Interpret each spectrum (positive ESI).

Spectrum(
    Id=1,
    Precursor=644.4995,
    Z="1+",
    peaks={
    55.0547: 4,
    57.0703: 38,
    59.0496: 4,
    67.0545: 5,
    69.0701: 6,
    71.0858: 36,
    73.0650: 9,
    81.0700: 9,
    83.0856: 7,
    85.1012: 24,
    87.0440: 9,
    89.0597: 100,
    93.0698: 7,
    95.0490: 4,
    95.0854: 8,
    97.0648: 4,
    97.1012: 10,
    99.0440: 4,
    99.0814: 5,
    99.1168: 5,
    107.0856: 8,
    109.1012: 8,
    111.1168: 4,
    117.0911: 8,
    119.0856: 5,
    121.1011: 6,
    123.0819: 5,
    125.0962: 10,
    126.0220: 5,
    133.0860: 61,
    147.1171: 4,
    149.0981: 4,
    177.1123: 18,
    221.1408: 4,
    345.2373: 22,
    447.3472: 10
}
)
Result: By mass alone: 121.1011 C9H13+, 119.0856 C9H11+, 109.1012 C8H13+, 107.0856 C8H11+, 97.1012 C7H13+, 95.0854 C7H11+, 93.0698 C7H9+, 89.0597 C4H9O2+, 87.0440 C4H7O2+, 85.1012 C6H13+, 83.0856 C6H11+, 81.0700 C6H9+, 71.0858 C5H11+, 69.0701 C5H9+, 57.0703 C4H9+. Possible markers: 89.0597 (polyethylene glycol unit). Retention 320 s.

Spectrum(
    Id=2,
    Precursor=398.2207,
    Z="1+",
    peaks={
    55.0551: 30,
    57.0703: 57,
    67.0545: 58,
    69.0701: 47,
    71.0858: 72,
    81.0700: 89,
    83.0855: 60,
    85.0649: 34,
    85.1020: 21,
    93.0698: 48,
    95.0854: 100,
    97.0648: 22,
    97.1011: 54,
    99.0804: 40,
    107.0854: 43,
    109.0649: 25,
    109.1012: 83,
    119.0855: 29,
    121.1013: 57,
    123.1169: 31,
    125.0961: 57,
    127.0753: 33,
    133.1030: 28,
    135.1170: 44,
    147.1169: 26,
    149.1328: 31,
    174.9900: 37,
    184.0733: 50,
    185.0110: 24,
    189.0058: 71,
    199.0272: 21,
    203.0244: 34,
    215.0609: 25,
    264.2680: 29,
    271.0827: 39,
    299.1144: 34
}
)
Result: By mass alone: 149.1328 C11H17+, 147.1169 C11H15+, 135.1170 C10H15+, 123.1169 C9H15+, 121.1013 C9H13+, 119.0855 C9H11+, 109.1012 C8H13+, 107.0854 C8H11+, 97.1011 C7H13+, 95.0854 C7H11+, 93.0698 C7H9+, 85.1020 C6H13+, 83.0855 C6H11+, 81.0700 C6H9+, 71.0858 C5H11+, 69.0701 C5H9+, 67.0545 C5H7+, 57.0703 C4H9+, 55.0551 C4H7+. Candidate ion formulas, none certain: C17H36NO7S+ 0.16. Retention 322 s.

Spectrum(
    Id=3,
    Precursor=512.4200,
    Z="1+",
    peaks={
    55.0547: 3,
    57.0703: (46, "C4H9+"),
    67.0545: (4, "C5H7+"),
    69.0701: (7, "C5H9+"),
    71.0857: (45, "C5H11+"),
    73.0650: (6, "C4H9O+"),
    81.0699: (10, "C6H9+"),
    83.0856: (7, "C6H11+"),
    85.1012: (30, "C6H13+"),
    87.0440: (8, "C4H7O2+"),
    89.0597: (100, "C4H9O2+"),
    93.0698: (6, "C7H9+"),
    95.0855: (9, "C7H11+"),
    97.1011: (8, "C7H13+"),
    99.0440: (5, "C5H7O2+"),
    99.0803: (4, "C6H11O+"),
    99.1167: (5, "C7H15+"),
    107.0854: (6, "C8H11+"),
    109.1012: (7, "C8H13+"),
    111.0802: 4,
    111.1168: (5, "C8H15+"),
    117.0909: (5, "C6H13O2+"),
    119.0856: (5, "C9H11+"),
    121.1011: (5, "C9H13+"),
    123.0803: 3,
    125.0961: 7,
    133.0860: (65, "C6H13O3+"),
    134.0892: 4,
    135.1168: 4,
    149.0960: 3,
    177.1122: (22, "C8H17O4+"),
    209.1170: 4,
    221.1372: (5, "C10H21O5+"),
    327.2007: (9, "C14H31O8+"),
    447.3474: 10,
    495.3919: (6, "C26H55O8+ (NH3 lost)")
}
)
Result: Tentatively Dodecylheptaglycol, CCCCCCCCCCCCOCCOCCOCCOCCOCCOCCOCCO or a related isomer (C26H54O8, [M+NH4]+). Likely class: Organooxygen compounds. Confidence 0.52. Retention 320 s.
Chance of each structure for C26H54O8 [M+NH4]+: Dodecylheptaglycol, CCCCCCCCCCCCOCCOCCOCCOCCOCCOCCOCCO 0.52; other 0.48

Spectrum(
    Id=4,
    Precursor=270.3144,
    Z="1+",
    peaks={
    55.0546: (2, "C4H7+"),
    57.0703: (37, "C4H9+"),
    58.0740: 2,
    67.0544: 3,
    69.0701: (6, "C5H9+"),
    71.0500: 2,
    71.0857: (29, "C5H11+"),
    72.0897: 1,
    81.0700: 8,
    83.0855: (5, "C6H11+"),
    85.0654: 1,
    85.1012: (17, "C6H13+"),
    86.1052: 2,
    93.0700: 2,
    95.0854: 9,
    97.1010: (4, "C7H13+"),
    99.0815: 1,
    107.0866: 2,
    109.1012: 7,
    111.1180: 2,
    119.0868: 2,
    121.1026: 3,
    123.1168: 3,
    133.1029: 2,
    135.1167: 3,
    137.0979: 1,
    137.1342: 2,
    147.1186: 2,
    151.1499: 1,
    161.1343: 2,
    217.1949: 4,
    229.2379: 1,
    235.2051: 2,
    255.2349: 2,
    270.3149: (100, "C18H40N+ precursor")
}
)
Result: Ion formula probably C18H40N+. A better scan would help confirm this. Confidence 0.65. Retention 318 s.

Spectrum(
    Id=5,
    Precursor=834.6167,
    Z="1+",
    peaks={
    57.0703: (39, "C4H9+"),
    69.0701: (6, "C5H9+"),
    71.0858: (39, "C5H11+"),
    73.0650: (10, "C4H9O+"),
    83.0856: 3,
    85.1012: (25, "C6H13+"),
    87.0441: (15, "C4H7O2+"),
    89.0597: (100, "C4H9O2+"),
    90.0629: 4,
    97.1012: 4,
    99.1168: 4,
    111.1170: 4,
    117.0910: (11, "C6H13O2+"),
    131.0704: 4,
    133.0860: (57, "C6H13O3+"),
    134.0893: 3,
    177.1122: (17, "C8H17O4+"),
    221.1381: 3,
    447.3464: (7, "C28H47O4+")
}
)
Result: C41H88NO15+; most likely C41H84O15 as [M+NH4]+. No structure assigned. Confidence 0.83. Retention 323 s.
Chance of each structure for C41H84O15 [M+NH4]+: CCCCCCCCCCCCCOCCOCCOCCOCCOCCOCCOCCOCCOCCOCCOCCOCCOCCOCCO 0.28; CC(C)CCCCCCCCCCOCCOCCOCCOCCOCCOCCOCCOCCOCCOCCOCCOCCOCCOCCO 0.06; other 0.66

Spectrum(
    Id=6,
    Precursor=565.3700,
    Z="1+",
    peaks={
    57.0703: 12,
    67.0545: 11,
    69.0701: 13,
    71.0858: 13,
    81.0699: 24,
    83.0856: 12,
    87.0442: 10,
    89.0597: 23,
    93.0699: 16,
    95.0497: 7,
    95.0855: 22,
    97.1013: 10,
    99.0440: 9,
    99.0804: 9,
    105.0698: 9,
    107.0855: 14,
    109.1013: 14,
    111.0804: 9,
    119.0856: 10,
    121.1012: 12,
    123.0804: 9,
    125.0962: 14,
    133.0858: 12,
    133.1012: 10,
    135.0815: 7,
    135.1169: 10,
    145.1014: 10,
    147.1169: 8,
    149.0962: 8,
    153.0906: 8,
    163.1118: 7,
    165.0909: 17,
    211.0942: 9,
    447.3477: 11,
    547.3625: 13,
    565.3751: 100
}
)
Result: Candidate ion formulas, none certain: C32H53O8+ 0.58; C30H54NaO8+ 0.14. If right, neutral C32H52O8, [M+H]+. Assuming C32H53O8+: peaks explained: 547.3625 C32H51O7+, 447.3477 C28H47O4+, 165.0909 C10H13O2+, 163.1118 C11H15O+, 153.0906 C9H13O2+, 149.0962 C10H13O+, 147.1169 C11H15+, 145.1014 C11H13+, 135.1169 C10H15+, 133.1012 C10H13+, 121.1012 C9H13+, 119.0856 C9H11+, 111.0804 C7H11O+, 109.1013 C8H13+, 107.0855 C8H11+, 105.0698 C8H9+, 99.0804 C6H11O+, 99.0440 C5H7O2+, 97.1013 C7H13+, 95.0855 C7H11+, 95.0497 C6H7O+, 93.0699 C7H9+, 87.0442 C4H7O2+, 83.0856 C6H11+, 81.0699 C6H9+, 71.0858 C5H11+, 69.0701 C5H9+, 67.0545 C5H7+, 57.0703 C4H9+. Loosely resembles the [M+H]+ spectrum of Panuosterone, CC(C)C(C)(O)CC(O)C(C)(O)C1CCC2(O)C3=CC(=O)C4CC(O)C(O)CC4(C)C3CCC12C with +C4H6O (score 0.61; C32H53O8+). Retention 319 s.

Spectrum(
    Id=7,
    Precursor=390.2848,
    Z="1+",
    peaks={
    55.0547: (8, "C4H7+"),
    57.0703: (16, "C4H9+"),
    67.0545: (14, "C5H7+"),
    69.0701: (12, "C5H9+"),
    71.0858: (21, "C5H11+"),
    81.0700: (14, "C6H9+"),
    83.0856: (11, "C6H11+"),
    93.0699: (8, "C7H9+"),
    95.0854: (25, "C7H11+"),
    97.1012: (13, "C7H13+"),
    99.0803: (7, "C6H11O+"),
    107.0855: (8, "C8H11+"),
    109.1012: (36, "C8H13+"),
    111.1170: (5, "C8H15+"),
    113.0961: (10, "C7H13O+"),
    119.0856: (9, "C9H11+"),
    121.1011: (15, "C9H13+"),
    125.0961: 10,
    126.0223: 5,
    133.1013: (10, "C10H13+"),
    135.1171: (6, "C10H15+"),
    137.0964: (11, "C9H13O+"),
    139.1119: (8, "C9H15O+"),
    147.1169: (9, "C11H15+"),
    149.0234: (100, "C8H5O3+"),
    151.1116: (7, "C10H15O+"),
    155.1066: (22, "C9H15O2+"),
    165.1272: (5, "C11H17O+"),
    167.0337: (11, "C8H7O4+"),
    173.1173: (44, "C9H17O3+"),
    174.1204: 6,
    201.1486: (17, "C11H21O3+"),
    217.1467: 5,
    231.1584: (11, "C12H23O4+"),
    245.2260: (7, "C18H29+"),
    263.2361: (11, "C18H31O+")
}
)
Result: C20H40NO6+; most likely C20H36O6 as [M+NH4]+. No structure assigned. Confidence 0.89. Retention 317 s.

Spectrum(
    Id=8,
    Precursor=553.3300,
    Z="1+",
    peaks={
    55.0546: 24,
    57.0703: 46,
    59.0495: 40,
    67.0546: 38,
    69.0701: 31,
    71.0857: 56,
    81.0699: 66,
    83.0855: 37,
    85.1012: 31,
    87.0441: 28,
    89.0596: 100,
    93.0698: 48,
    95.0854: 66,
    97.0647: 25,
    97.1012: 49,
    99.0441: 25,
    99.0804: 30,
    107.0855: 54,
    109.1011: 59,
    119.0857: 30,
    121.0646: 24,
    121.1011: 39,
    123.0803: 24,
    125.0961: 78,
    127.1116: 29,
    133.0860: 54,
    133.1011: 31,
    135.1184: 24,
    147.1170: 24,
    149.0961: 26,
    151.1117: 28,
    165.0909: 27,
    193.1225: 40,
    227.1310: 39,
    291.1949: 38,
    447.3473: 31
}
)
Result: By mass alone: 147.1170 C11H15+, 133.1011 C10H13+, 121.1011 C9H13+, 119.0857 C9H11+, 109.1011 C8H13+, 107.0855 C8H11+, 97.1012 C7H13+, 95.0854 C7H11+, 93.0698 C7H9+, 89.0596 C4H9O2+, 87.0441 C4H7O2+, 85.1012 C6H13+, 83.0855 C6H11+, 81.0699 C6H9+, 71.0857 C5H11+, 69.0701 C5H9+, 67.0546 C5H7+, 59.0495 C3H7O+, 57.0703 C4H9+, 55.0546 C4H7+. Possible markers: 89.0596 (polyethylene glycol unit). Retention 316 s.

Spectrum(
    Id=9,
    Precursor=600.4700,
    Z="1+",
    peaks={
    57.0703: (53, "C4H9+"),
    69.0701: (25, "C5H9+"),
    71.0857: (54, "C5H11+"),
    81.0699: (27, "C6H9+"),
    83.0855: (29, "C6H11+"),
    85.1012: (41, "C6H13+"),
    89.0596: (28, "C4H9O2+"),
    95.0854: (27, "C7H11+"),
    97.0647: (14, "C6H9O+"),
    97.1011: (30, "C7H13+"),
    107.0854: (14, "C8H11+"),
    109.1012: (21, "C8H13+"),
    111.0804: (14, "C7H11O+"),
    111.1167: (15, "C8H15+"),
    121.1011: (22, "C9H13+"),
    123.1168: (12, "C9H15+"),
    125.0961: 20,
    133.0859: (16, "C6H13O3+"),
    135.1168: (32, "C10H15+"),
    139.1118: (20, "C9H15O+"),
    143.1066: (11, "C8H15O2+"),
    149.1324: (28, "C11H17+"),
    153.1273: (19, "C10H17O+"),
    163.1479: (23, "C12H19+"),
    167.1429: (15, "C11H19O+"),
    171.1377: (12, "C10H19O2+"),
    177.1637: (16, "C13H21+"),
    181.1586: (14, "C12H21O+"),
    185.1535: (13, "C11H21O2+"),
    191.1795: (12, "C14H23+"),
    195.1745: (11, "C13H23O+"),
    199.1692: (11, "C12H23O2+"),
    247.2415: (68, "C18H31+"),
    265.2519: (100, "C18H33O+"),
    283.2622: (89, "C18H35O2+"),
    447.3466: 13
}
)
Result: C30H66NO10+; most likely C30H62O10 as [M+NH4]+. No structure assigned. Confidence 0.77. Retention 321 s.

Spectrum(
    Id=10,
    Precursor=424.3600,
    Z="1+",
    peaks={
    55.0551: (5, "C4H7+"),
    57.0703: (55, "C4H9+"),
    67.0545: (9, "C5H7+"),
    69.0701: (18, "C5H9+"),
    71.0857: (52, "C5H11+"),
    81.0700: (19, "C6H9+"),
    83.0856: (13, "C6H11+"),
    85.0648: (4, "C5H9O+"),
    85.1012: (36, "C6H13+"),
    89.0596: 100,
    93.0699: (8, "C7H9+"),
    95.0854: (17, "C7H11+"),
    97.0648: (14, "C6H9O+"),
    97.1012: (12, "C7H13+"),
    99.0805: (7, "C6H11O+"),
    99.1168: (6, "C7H15+"),
    107.0855: (8, "C8H11+"),
    109.0660: 5,
    109.1012: (13, "C8H13+"),
    111.1168: (7, "C8H15+"),
    119.0855: (5, "C9H11+"),
    121.1012: (11, "C9H13+"),
    123.1166: (7, "C9H15+"),
    125.0598: (13, "C7H9O2+"),
    125.0976: 4,
    133.0860: 64,
    134.0895: 5,
    135.1169: (8, "C10H15+"),
    143.0722: 8,
    149.1326: (6, "C11H17+"),
    151.0984: 5,
    165.0907: (6, "C10H13O2+"),
    177.1123: 13,
    239.1486: (36, "C10H23O6+"),
    407.3364: (33, "C22H47O6+ (NH3 lost)"),
    408.3404: 9
}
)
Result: Tentatively Laureth-5, CCCCCCCCCCCCOCCOCCOCCOCCOCCO or a related isomer (C22H46O6, [M+NH4]+). Likely class: Organooxygen compounds. Confidence 0.66. Retention 320 s.
Chance of each structure for C22H46O6 [M+NH4]+: Laureth-5, CCCCCCCCCCCCOCCOCCOCCOCCOCCO 0.66; CCCCCC(C)CCCCCOCCOCCOCCOCCOCCO 0.07; CCCCCCCCC(C)CCOCCOCCOCCOCCOCCO 0.06; CCCCCCC(C)CCCCOCCOCCOCCOCCOCCO 0.03; other 0.18

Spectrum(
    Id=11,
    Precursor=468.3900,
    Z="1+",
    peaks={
    55.0546: 4,
    57.0703: (46, "C4H9+"),
    67.0544: (4, "C5H7+"),
    69.0701: (9, "C5H9+"),
    71.0857: (50, "C5H11+"),
    72.0446: 17,
    73.0651: (4, "C4H9O+"),
    81.0699: (10, "C6H9+"),
    83.0856: (7, "C6H11+"),
    85.1012: (31, "C6H13+"),
    87.0440: (6, "C4H7O2+"),
    89.0596: 100,
    93.0698: (6, "C7H9+"),
    95.0491: 4,
    95.0854: (11, "C7H11+"),
    97.1011: (8, "C7H13+"),
    99.0804: (5, "C6H11O+"),
    99.1167: (5, "C7H15+"),
    105.0697: 4,
    107.0855: (7, "C8H11+"),
    109.0648: 4,
    109.1012: (7, "C8H13+"),
    111.0803: 4,
    111.1167: (5, "C8H15+"),
    117.0908: (4, "C6H13O2+"),
    121.1012: (6, "C9H13+"),
    125.0960: 6,
    133.0860: 64,
    135.1169: 4,
    147.1168: 4,
    153.0907: 3,
    177.1123: 19,
    283.1740: (17, "C12H27O7+"),
    447.3470: 9,
    451.3637: (13, "C24H51O7+ (NH3 lost)"),
    452.3675: 4
}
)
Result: Tentatively Hexaethylene glycol monododecyl ether, CCCCCCCCCCCCOCCOCCOCCOCCOCCOCCO or a related isomer (C24H50O7, [M+NH4]+). Confidence 0.54. Retention 320 s.
Chance of each structure for C24H50O7 [M+NH4]+: Hexaethylene glycol monododecyl ether, CCCCCCCCCCCCOCCOCCOCCOCCOCCOCCO 0.54; other 0.46

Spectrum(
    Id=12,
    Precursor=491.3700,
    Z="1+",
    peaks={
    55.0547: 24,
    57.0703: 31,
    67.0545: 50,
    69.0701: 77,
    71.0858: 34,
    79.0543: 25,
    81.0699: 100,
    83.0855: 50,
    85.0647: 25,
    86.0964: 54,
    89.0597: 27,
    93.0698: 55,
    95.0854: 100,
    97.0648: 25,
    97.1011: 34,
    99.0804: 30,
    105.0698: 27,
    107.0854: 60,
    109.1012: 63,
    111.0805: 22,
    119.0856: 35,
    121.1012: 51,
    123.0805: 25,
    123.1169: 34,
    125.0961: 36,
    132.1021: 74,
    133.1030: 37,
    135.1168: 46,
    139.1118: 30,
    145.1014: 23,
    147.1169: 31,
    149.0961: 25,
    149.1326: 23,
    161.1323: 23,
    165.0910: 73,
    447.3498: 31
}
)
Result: By mass alone: 161.1323 C12H17+, 149.1326 C11H17+, 147.1169 C11H15+, 145.1014 C11H13+, 135.1168 C10H15+, 123.1169 C9H15+, 121.1012 C9H13+, 119.0856 C9H11+, 109.1012 C8H13+, 107.0854 C8H11+, 105.0698 C8H9+, 97.1011 C7H13+, 95.0854 C7H11+, 93.0698 C7H9+, 89.0597 C4H9O2+, 86.0964 C5H12N+, 83.0855 C6H11+, 81.0699 C6H9+, 79.0543 C6H7+, 71.0858 C5H11+, 69.0701 C5H9+, 67.0545 C5H7+, 57.0703 C4H9+, 55.0547 C4H7+. Possible markers: 89.0597 (polyethylene glycol unit), 86.0964 (leucine or isoleucine immonium). Candidate ion formulas, none certain: C25H51N2O7+ 0.08. Retention 317 s.

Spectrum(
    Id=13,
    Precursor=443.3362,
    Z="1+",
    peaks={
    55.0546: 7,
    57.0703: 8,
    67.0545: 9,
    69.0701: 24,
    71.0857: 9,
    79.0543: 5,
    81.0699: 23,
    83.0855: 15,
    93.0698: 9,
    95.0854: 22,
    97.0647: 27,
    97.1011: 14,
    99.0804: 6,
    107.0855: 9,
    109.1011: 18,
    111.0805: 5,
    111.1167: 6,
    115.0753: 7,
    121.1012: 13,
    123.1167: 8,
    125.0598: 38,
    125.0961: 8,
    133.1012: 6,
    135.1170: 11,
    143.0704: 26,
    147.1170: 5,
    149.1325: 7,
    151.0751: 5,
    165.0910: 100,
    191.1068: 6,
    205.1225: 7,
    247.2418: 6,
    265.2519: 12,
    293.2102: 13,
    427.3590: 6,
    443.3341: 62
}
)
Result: Candidate ion formulas, none certain: C25H47O6+ 0.74. If right, neutral C25H46O6, [M+H]+. Assuming C25H47O6+: peaks explained: 265.2519 C18H33O+, 247.2418 C18H31+, 205.1225 C13H17O2+, 191.1068 C12H15O2+, 165.0910 C10H13O2+, 151.0751 C9H11O2+, 149.1325 C11H17+, 147.1170 C11H15+, 143.0704 C7H11O3+, 135.1170 C10H15+, 133.1012 C10H13+, 125.0598 C7H9O2+, 123.1167 C9H15+, 121.1012 C9H13+, 115.0753 C6H11O2+, 111.1167 C8H15+, 111.0805 C7H11O+, 109.1011 C8H13+, 107.0855 C8H11+, 99.0804 C6H11O+, 97.1011 C7H13+, 97.0647 C6H9O+, 95.0854 C7H11+, 93.0698 C7H9+, 83.0855 C6H11+, 81.0699 C6H9+, 79.0543 C6H7+, 71.0857 C5H11+, 69.0701 C5H9+, 67.0545 C5H7+, 57.0703 C4H9+, 55.0546 C4H7+. Retention 323 s.

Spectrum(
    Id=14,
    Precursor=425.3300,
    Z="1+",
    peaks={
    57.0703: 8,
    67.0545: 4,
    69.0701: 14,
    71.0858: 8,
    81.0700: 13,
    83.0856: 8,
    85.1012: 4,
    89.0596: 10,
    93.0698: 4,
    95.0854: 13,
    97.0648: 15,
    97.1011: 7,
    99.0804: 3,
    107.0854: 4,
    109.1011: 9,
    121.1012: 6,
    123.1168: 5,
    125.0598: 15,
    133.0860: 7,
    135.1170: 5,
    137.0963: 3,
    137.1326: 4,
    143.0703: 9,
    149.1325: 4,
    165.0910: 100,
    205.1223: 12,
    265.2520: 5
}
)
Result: By mass alone: 135.1170 C10H15+, 121.1012 C9H13+, 109.1011 C8H13+, 97.1011 C7H13+, 95.0854 C7H11+, 89.0596 C4H9O2+, 83.0856 C6H11+, 81.0700 C6H9+, 71.0858 C5H11+, 69.0701 C5H9+, 57.0703 C4H9+. Retention 323 s.

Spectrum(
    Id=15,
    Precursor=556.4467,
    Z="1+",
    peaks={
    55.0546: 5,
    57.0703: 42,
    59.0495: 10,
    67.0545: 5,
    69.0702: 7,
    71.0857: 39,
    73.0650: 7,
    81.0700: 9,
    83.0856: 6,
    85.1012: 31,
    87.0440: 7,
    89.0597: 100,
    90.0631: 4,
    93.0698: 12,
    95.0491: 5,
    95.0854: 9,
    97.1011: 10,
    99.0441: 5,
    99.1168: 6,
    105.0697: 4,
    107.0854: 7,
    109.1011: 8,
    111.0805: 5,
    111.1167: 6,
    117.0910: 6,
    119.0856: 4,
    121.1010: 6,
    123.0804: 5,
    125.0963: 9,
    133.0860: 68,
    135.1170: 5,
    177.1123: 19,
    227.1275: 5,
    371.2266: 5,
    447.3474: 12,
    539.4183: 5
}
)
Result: By mass alone: 121.1010 C9H13+, 111.1167 C8H15+, 109.1011 C8H13+, 107.0854 C8H11+, 99.1168 C7H15+, 97.1011 C7H13+, 95.0854 C7H11+, 93.0698 C7H9+, 89.0597 C4H9O2+, 87.0440 C4H7O2+, 85.1012 C6H13+, 83.0856 C6H11+, 81.0700 C6H9+, 73.0650 C4H9O+, 71.0857 C5H11+, 69.0702 C5H9+, 59.0495 C3H7O+, 57.0703 C4H9+. Possible markers: 89.0597 (polyethylene glycol unit). Retention 319 s.

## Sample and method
Organism or sample type: Homo sapiens
MS platform: Q Exactive
Preparation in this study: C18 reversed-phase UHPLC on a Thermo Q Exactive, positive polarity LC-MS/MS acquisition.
Material: feces
Method: C18 RP-UHPLC, positive mode, Q Exactive
Data set: ONR HumanStudy
Accession: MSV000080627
